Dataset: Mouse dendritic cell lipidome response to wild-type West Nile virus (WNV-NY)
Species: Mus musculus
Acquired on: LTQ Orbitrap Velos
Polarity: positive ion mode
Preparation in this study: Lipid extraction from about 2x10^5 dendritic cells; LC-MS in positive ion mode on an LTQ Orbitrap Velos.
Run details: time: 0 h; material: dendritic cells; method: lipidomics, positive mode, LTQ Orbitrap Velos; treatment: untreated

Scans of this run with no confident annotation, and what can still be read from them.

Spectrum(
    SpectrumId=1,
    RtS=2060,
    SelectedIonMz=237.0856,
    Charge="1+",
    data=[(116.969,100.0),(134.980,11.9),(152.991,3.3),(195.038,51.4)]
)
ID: Likely calcium adduct ion: CaC8H21O3S+. A better scan would help confirm this.

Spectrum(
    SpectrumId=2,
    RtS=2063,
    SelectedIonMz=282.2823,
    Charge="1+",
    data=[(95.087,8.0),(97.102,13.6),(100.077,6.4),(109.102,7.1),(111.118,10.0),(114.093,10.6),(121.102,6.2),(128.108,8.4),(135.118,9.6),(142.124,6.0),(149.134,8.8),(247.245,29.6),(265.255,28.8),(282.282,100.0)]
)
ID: Likely the lipid FA 18:1 amide (C18H35NO, [M+H]+).
Fragment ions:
- m/z 95.087 C7H11+
- m/z 97.102 C7H13+
- m/z 100.077 C5H10NO+
- m/z 109.102 C8H13+
- m/z 111.118 C8H15+
- m/z 114.093 C6H12NO+
- m/z 121.102 C9H13+
- m/z 128.108 C7H14NO+
- m/z 135.118 C10H15+
- m/z 142.124 C8H16NO+
- m/z 149.134 C11H17+
- m/z 247.245 C18H31+ loss of H2O + NH3
- m/z 265.255 C18H33O+ loss of NH3
- m/z 282.282 precursor

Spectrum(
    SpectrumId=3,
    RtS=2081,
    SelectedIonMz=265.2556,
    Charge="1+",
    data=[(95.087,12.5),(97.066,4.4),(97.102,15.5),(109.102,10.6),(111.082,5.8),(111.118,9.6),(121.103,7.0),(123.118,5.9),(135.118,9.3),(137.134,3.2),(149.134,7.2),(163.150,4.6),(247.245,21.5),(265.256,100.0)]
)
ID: Tentative composition C18H33O+.
Fragment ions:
- m/z 95.087 C7H11+
- m/z 97.066 C6H9O+
- m/z 97.102 C7H13+
- m/z 109.102 C8H13+
- m/z 111.082 C7H11O+
- m/z 111.118 C8H15+
- m/z 121.103 C9H13+
- m/z 123.118 C9H15+
- m/z 135.118 C10H15+
- m/z 137.134 C10H17+
- m/z 149.134 C11H17+
- m/z 163.150 C12H19+
- m/z 247.245 C18H31+ loss of H2O
- m/z 265.256 precursor

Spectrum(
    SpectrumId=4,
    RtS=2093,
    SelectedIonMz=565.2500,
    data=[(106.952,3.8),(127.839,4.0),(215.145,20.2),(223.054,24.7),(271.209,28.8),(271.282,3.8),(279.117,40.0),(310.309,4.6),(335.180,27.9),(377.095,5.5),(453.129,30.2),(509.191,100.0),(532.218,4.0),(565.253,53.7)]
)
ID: Tentative composition C29H43O7P2+.
Fragment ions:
- m/z 215.145 C15H19O+
- m/z 271.209 C19H27O+
- m/z 377.095 C15H23O7P2+
- m/z 453.129 C21H27O7P2+
- m/z 509.191 C25H35O7P2+ loss of C4H8
- m/z 565.253 precursor

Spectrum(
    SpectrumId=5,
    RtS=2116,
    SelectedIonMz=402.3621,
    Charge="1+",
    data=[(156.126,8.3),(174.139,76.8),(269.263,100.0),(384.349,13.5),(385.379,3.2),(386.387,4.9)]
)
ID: Ion formula C23H48NO4+; adduct and structure open. A better scan would help confirm this.

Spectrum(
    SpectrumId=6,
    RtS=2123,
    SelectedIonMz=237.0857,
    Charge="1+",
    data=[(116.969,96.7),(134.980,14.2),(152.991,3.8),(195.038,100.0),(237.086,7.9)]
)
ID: Likely calcium adduct ion: CaC8H21O3S+. A better scan would help confirm this.

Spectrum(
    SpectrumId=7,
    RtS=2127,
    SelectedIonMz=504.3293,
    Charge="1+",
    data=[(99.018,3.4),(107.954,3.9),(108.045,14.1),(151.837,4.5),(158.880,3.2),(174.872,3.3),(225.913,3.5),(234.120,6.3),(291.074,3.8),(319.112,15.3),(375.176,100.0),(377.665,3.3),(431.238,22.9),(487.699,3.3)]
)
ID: Tentative composition C29H47NO4P+.
Structure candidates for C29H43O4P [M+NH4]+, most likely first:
- 0.35 CC(C)(C)c1cc2c(c(C(C)(C)C)c1)OP(=O)(O)Oc1c(cc(C(C)(C)C)cc1C(C)(C)C)C2
- 0.65 other
Fragment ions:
- m/z 319.112 C17H20O4P+
- m/z 375.176 C21H28O4P+
- m/z 431.238 C25H36O4P+ loss of C4H11N

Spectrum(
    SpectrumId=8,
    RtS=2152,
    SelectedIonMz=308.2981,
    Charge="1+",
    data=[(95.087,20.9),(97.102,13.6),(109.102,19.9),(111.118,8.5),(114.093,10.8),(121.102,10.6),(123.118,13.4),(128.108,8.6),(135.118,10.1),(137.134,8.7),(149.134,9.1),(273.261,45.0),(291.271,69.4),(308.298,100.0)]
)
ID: Likely the lipid FA 20:2 amide (C20H37NO, [M+H]+).
Fragment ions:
- m/z 95.087 C7H11+
- m/z 97.102 C7H13+
- m/z 109.102 C8H13+
- m/z 111.118 C8H15+
- m/z 114.093 C6H12NO+
- m/z 121.102 C9H13+
- m/z 123.118 C9H15+
- m/z 128.108 C7H14NO+
- m/z 135.118 C10H15+
- m/z 137.134 C10H17+
- m/z 149.134 C11H17+
- m/z 273.261 C20H33+ loss of H2O + NH3
- m/z 291.271 C20H35O+ loss of NH3
- m/z 308.298 precursor
